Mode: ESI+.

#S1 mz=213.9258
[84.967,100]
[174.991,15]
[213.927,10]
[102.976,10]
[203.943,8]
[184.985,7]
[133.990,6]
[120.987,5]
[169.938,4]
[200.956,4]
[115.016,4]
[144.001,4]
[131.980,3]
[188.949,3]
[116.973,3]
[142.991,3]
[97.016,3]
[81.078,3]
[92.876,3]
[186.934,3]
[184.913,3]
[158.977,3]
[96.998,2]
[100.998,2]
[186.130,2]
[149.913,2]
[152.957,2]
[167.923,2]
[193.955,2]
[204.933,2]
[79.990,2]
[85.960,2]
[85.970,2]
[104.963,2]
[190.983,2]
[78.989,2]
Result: Reads as inorganic or metal-containing ion. This scan alone may not settle the call. Confidence 0.76. tR 10.4 min.

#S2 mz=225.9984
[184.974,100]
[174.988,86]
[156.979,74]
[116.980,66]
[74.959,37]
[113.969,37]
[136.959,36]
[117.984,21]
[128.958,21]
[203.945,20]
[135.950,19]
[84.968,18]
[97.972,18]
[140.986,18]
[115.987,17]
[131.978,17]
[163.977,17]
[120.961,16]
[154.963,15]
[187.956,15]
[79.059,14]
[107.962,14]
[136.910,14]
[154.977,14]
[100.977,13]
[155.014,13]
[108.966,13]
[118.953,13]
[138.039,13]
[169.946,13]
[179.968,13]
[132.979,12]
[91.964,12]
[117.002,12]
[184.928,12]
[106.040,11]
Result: Tentative formulas, best first: C9H8NO2S2+ 0.26. tR 10.1 min.

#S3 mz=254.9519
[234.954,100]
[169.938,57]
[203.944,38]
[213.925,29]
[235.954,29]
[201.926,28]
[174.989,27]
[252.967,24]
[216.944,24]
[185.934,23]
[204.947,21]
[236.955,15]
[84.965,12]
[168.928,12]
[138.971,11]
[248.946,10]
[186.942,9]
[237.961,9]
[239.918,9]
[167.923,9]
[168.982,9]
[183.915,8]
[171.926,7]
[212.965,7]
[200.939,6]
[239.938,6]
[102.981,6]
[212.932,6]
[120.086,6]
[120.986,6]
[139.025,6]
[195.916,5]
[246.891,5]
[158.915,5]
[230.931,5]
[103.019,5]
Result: Reads as inorganic or metal-containing ion. This scan alone may not settle the call. Confidence 0.78. tR 10.5 min.

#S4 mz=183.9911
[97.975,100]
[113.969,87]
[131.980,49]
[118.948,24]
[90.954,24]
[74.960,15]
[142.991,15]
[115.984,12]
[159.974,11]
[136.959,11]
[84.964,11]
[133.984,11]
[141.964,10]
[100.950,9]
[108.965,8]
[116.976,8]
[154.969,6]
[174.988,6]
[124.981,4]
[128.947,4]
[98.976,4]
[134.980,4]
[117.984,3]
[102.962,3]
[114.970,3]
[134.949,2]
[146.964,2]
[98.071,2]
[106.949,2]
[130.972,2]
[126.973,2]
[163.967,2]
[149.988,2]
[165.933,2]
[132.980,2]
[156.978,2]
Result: Reads as inorganic or metal-containing ion. Confidence 0.80. tR 10.4 min.

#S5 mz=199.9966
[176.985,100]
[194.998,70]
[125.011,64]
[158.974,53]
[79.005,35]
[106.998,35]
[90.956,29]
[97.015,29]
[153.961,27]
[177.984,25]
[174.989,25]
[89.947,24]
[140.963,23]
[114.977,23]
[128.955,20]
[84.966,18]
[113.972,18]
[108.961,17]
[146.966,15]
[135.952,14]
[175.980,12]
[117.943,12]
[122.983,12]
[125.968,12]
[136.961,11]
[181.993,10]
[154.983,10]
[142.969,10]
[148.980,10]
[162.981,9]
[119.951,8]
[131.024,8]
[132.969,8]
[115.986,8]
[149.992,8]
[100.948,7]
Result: Reads as inorganic or metal-containing ion. This scan alone may not settle the call. Confidence 0.78. tR 10.1 min.

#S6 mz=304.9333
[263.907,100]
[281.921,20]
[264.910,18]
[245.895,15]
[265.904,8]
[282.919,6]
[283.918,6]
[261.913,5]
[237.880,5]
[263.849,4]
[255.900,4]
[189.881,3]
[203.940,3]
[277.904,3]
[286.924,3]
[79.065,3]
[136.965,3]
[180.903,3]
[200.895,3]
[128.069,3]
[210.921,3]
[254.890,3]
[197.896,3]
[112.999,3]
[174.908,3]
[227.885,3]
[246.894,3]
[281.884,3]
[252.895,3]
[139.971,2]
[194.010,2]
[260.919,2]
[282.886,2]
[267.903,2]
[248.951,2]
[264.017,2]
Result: Reads as inorganic or metal-containing ion. Confidence 0.80. tR 10.3 min.

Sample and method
Instrument: impact
Preparation in this study: Tissue homogenized in 50% methanol (aqueous) then 3:1 dichloromethane:methanol (organic); UHPLC C8 column, water/acetonitrile with 0.1% formic acid; Bruker Maxis Impact HD QTOF, positive mode, data-dependent MS/MS.
Method: organic extract, LC-MS positive
Run type: pooled QC
Data set: Leishmania major ear infection Apr 2017
Accession: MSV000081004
